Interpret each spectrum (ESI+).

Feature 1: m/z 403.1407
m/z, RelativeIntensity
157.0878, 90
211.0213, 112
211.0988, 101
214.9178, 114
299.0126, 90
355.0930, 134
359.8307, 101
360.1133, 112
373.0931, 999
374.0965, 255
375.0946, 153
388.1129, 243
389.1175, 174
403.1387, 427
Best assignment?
Best ion formula, uncertain: C21H23O8+. RT 298 s.

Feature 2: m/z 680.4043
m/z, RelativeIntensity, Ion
355.2630, 999, C24H35O2+
356.2683, 379, 
357.2774, 96, C24H37O2+
373.2761, 694, C27H35N+•
374.2786, 112, 
428.2694, 95, 
431.2729, 103, 
437.2751, 187, C21H41O9+
437.7814, 71, 
447.2361, 74, C25H35O7+
465.2494, 195, C25H37O8+
545.2133, 88, 
632.4122, 148, 
632.9159, 74, 
Best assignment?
Best ion formula, uncertain: C36H58NO11+. A better scan would help confirm this. (p = 0.70). RT 298 s.

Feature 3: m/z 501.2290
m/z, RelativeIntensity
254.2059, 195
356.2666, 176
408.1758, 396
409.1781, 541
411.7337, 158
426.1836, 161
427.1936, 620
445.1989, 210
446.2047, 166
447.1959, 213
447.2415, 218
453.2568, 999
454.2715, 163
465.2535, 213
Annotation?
Mass differences fit 3 H2O to 447.1959. Formula: undetermined. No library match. RT 299 s.

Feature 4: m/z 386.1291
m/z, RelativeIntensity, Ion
125.0245, 103, 
132.9590, 107, 
135.1173, 114, C10H15+
156.0134, 135, 
187.0750, 105, C12H11O2+
229.1079, 999, C12H13N4O+
230.0917, 103, C12H12N3O2+
230.1166, 258, C14H16NO2+
231.1210, 183, C15H19S+
259.8642, 120, 
281.9391, 107, 
298.0639, 112, C15H12N3O2S+ (C3H8N2O lost)
321.1520, 112, 
386.1280, 935, precursor
Identity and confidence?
Best ion formula, uncertain: C18H20N5O3S+. (p = 0.58). RT 303 s.
Ranked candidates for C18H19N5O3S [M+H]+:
  0.22 COc1ccc(C)c(Nc2nccnc2NS(=O)(=O)c2cccc(N)c2)c1
  0.78 none of these

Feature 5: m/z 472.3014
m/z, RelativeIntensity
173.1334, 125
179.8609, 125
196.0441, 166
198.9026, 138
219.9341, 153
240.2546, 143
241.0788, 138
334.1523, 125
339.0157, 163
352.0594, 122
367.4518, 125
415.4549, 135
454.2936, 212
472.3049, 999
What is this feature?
Best ion formula, uncertain: C26H43NNaO5+. A better scan would help confirm this. Some main peaks are unassigned, so the spectrum may be mixed. RT 307 s.

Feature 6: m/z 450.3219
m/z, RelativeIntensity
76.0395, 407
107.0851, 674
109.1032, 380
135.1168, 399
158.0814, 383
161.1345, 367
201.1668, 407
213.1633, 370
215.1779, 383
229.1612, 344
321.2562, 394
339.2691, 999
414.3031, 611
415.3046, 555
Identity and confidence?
[M+H]+ of C26H43NO5; probably glycodeoxycholic acid, CC(CCC(=O)NCC(=O)O)C1CCC2C3CCC4CC(O)CCC4(C)C3CC(O)C12C or a near isomer. RT 307 s.

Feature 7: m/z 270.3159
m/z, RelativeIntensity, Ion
85.1012, 83, C6H13+
93.0692, 24, 
98.9768, 22, 
100.1144, 26, 
102.1277, 76, C6H16N+
118.9918, 26, 
140.9559, 25, 
146.0145, 25, 
160.9293, 22, 
186.2221, 722, C12H28N+ (C6H12 lost)
187.2275, 52, 
221.0698, 27, 
226.9587, 21, 
270.3153, 999, precursor
Annotation?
The ion is C18H40N+. Class: Organonitrogen compounds. A better scan would help confirm this. (p = 0.90). RT 314 s.

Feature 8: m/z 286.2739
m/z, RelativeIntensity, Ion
81.0706, 164, C6H9+
83.0853, 156, C6H11+
90.9757, 82, 
95.0836, 204, 
191.1033, 75, 
226.2528, 116, C15H32N+ (C2H4O2 lost)
239.2632, 84, 
240.2674, 462, C16H34N+ (CH2O2 lost)
241.2742, 84, 
256.2637, 999, C16H34NO+ (CH2O lost)
257.2660, 114, 
268.2659, 670, 
269.2647, 133, 
286.2749, 445, precursor
Best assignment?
The ion is C17H36NO2+. A better scan would help confirm this. (p = 0.97). RT 315 s.

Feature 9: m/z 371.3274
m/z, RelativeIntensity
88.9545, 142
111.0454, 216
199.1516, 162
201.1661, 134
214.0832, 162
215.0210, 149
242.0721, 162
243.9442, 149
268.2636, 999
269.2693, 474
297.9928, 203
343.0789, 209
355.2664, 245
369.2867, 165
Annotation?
Best ion formula, uncertain: C21H43N2O3+. Some main peaks are unassigned, so the spectrum may be mixed. RT 321 s.

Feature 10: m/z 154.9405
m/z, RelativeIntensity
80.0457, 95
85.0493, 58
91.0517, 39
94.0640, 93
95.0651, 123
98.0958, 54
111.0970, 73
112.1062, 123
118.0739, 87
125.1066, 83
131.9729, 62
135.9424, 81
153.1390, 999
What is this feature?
Formula: undetermined. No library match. RT 321 s.

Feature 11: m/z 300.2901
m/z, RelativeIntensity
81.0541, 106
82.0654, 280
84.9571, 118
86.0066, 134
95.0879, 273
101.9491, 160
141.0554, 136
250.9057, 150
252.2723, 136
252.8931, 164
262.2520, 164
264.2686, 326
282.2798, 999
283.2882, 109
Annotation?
The ion is C18H38NO2+. RT 322 s.

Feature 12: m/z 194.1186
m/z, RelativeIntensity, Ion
84.9569, 44, 
97.9983, 44, 
102.9706, 84, 
104.0173, 70, 
107.0495, 536, C7H7O+ (C4H9NO lost)
128.9511, 74, 
131.9282, 46, 
135.0433, 999, C8H7O2+ (C3H9N lost)
136.0460, 105, 
141.9748, 60, 
150.9355, 88, 
151.1211, 80, 
177.9636, 49, 
194.1220, 97, 
Best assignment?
The ion is C11H16NO2+. A better scan would help confirm this. (p = 0.95). RT 323 s.
Ranked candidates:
  0.13 (4-carboxyphenyl)methyl-trimethylazanium, C[N+](C)(C)Cc1ccc(C(=O)O)cc1 as [M]+
  0.03 2-phenyl-2-(trimethylazaniumyl)acetate, C[N+](C)(C)C(C(=O)[O-])c1ccccc1 as [M+H]+
  0.03 C[N+](C)(C)CC(=O)c1ccc(O)cc1 as [M]+ (in silico)
  0.81 none of these

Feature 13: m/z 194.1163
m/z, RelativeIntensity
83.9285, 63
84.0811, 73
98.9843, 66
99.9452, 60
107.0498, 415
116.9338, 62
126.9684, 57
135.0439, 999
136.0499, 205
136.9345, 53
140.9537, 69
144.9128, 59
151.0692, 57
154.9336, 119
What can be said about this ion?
Low-mass fragments fit 107.0498 C7H7O+, 84.0811 C5H10N+. Formula: undetermined. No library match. RT 336 s.

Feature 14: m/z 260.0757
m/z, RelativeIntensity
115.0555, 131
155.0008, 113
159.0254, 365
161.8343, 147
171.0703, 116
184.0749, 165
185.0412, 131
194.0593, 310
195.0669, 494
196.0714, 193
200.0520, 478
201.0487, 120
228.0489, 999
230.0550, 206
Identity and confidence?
Best ion formula, uncertain: C14H14NO2S+. A better scan would help confirm this. RT 337 s.

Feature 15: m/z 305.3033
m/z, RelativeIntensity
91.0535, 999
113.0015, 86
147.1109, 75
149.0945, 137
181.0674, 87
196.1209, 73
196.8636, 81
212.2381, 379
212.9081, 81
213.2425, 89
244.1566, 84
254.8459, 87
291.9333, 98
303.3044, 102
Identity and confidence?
[M]+ of C21H38N; probably Benzododecinium, CCCCCCCCCCCC[N+](C)(C)Cc1ccccc1 or a near isomer. Class: Benzene and substituted derivatives. What was isolated is the M+1 isotope of that ion. (p = 0.85). RT 339 s.

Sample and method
Organism: Bacteroides dorei
MS platform: maXis
Run details: material: bacterial culture; method: polar C18 reverse phase, positive ESI, maXis Q-ToF; strain: Bacteroides dorei 5_1_36/D4; medium: fecal culture medium with bile salts; extract: methanol; time: 72 h anaerobic incubation
Title: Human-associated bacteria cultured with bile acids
